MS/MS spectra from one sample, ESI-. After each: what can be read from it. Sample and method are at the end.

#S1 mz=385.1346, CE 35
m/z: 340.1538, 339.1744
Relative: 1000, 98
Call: Composition C14H25O12-; not identified further. This ion alone may not settle the call. Some main peaks are unassigned, so the spectrum may be mixed. Retention 1494 s.

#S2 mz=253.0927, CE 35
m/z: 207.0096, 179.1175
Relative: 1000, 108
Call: Tentative composition C9H17O8-. Some main peaks are unassigned, so the spectrum may be mixed. Retention 1495 s.

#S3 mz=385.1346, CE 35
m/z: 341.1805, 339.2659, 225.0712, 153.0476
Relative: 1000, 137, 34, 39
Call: Composition C14H25O12-; not identified further. This ion alone may not settle the call. Some main peaks are unassigned, so the spectrum may be mixed. Retention 1495 s.

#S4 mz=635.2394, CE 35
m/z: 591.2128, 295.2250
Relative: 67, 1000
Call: Formula candidates: C37H35N2O8-, score 0.18. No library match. Retention 1502 s.

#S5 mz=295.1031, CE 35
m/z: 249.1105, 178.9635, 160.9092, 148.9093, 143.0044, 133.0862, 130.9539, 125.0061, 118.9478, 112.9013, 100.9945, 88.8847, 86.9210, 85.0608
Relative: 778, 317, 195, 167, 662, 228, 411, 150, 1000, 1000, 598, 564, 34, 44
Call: Composition C11H19O9-; not identified further. This scan alone may not settle the call. Some main peaks are unassigned, so the spectrum may be mixed. Retention 1506 s.

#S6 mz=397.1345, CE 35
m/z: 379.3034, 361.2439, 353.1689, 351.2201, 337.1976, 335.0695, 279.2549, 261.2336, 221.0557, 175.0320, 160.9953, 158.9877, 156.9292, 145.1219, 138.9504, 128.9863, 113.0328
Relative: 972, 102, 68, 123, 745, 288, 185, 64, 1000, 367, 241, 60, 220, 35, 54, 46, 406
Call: Composition C15H25O12-; not identified further. This scan alone may not settle the call. Some main peaks are unassigned, so the spectrum may be mixed. Retention 1513 s.

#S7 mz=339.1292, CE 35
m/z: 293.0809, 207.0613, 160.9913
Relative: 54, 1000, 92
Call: Composition C13H23O10-; not identified further. This scan alone may not settle the call. Some main peaks are unassigned, so the spectrum may be mixed. Retention 1513 s.

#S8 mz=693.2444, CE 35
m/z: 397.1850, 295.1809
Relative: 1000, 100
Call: Formula candidates: C39H37N2O10-, score 0.34. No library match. Retention 1517 s.

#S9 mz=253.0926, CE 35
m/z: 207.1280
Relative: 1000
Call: Composition C9H17O8-; not identified further. This scan alone may not settle the call. Some main peaks are unassigned, so the spectrum may be mixed. Retention 1529 s.

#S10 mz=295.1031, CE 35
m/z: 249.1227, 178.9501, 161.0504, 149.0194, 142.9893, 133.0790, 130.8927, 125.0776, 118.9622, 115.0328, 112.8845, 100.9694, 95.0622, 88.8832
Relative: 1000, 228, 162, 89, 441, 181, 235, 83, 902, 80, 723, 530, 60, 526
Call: Composition C11H19O9-; not identified further. This scan alone may not settle the call. Some main peaks are unassigned, so the spectrum may be mixed. Retention 1538 s.

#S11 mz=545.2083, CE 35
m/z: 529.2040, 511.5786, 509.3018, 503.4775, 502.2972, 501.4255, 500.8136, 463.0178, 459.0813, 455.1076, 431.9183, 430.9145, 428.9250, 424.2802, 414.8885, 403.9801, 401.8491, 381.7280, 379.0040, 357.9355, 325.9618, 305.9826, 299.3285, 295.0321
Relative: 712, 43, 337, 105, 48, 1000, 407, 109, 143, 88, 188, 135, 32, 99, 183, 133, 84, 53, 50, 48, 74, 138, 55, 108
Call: Tentative composition C21H37O16-. This ion alone may not settle the call. Some main peaks are unassigned, so the spectrum may be mixed. Retention 1539 s.

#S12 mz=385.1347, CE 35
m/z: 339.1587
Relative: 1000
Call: Composition C14H25O12-; not identified further. This scan alone may not settle the call. Some main peaks are unassigned, so the spectrum may be mixed. Retention 1543 s.

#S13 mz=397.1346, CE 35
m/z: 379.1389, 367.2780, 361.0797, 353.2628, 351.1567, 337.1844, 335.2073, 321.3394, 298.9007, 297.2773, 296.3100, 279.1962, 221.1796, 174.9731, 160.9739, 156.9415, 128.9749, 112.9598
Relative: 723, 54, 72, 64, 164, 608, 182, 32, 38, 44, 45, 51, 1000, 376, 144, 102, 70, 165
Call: Composition C15H25O12-; not identified further. This scan alone may not settle the call. Some main peaks are unassigned, so the spectrum may be mixed. Retention 1545 s.

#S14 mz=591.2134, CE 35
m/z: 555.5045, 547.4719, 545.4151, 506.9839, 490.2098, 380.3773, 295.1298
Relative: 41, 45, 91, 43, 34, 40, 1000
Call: Tentative composition C22H39O18-. This scan alone may not settle the call. Some main peaks are unassigned, so the spectrum may be mixed. Retention 1548 s.

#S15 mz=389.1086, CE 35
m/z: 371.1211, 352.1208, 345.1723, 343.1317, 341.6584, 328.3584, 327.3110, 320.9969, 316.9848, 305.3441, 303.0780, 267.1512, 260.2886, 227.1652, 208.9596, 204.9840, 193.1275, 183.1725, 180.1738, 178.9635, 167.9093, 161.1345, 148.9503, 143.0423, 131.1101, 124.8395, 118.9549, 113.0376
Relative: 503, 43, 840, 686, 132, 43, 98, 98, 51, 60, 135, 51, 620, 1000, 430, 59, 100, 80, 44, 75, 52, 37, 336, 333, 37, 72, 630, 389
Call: Tentative composition C16H21O11-. This scan alone may not settle the call. Some main peaks are unassigned, so the spectrum may be mixed. Retention 1549 s.

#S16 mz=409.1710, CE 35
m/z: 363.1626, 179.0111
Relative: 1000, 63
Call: Composition C17H29O11-; not identified further. This scan alone may not settle the call. Retention 1552 s.

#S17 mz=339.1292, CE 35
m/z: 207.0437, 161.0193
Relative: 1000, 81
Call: Tentative composition C13H23O10-. This scan alone may not settle the call. Some main peaks are unassigned, so the spectrum may be mixed. Retention 1557 s.

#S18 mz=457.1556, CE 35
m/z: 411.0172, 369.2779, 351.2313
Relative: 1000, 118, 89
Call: Tentative composition C17H29O14-. This ion alone may not settle the call. Some main peaks are unassigned, so the spectrum may be mixed. Retention 1560 s.

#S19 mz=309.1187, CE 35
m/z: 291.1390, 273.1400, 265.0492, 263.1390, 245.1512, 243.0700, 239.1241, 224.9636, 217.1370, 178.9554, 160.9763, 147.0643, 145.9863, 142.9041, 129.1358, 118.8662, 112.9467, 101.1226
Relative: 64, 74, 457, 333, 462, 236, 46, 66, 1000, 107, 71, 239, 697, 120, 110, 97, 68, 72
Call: Tentative composition C12H21O9-. This scan alone may not settle the call. Some main peaks are unassigned, so the spectrum may be mixed. Retention 1562 s.

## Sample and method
Listed for the study as a whole: Petroselinum crispum, blank sample
MS platform: LTQ-FT (Thermo Fisher Scientific)
Run details: tissue: shoot; treatment: cultivation shelf grown; cultivar: Paramount; organism: Petroselinum crispum
Study: LC-MS analysis of parsley
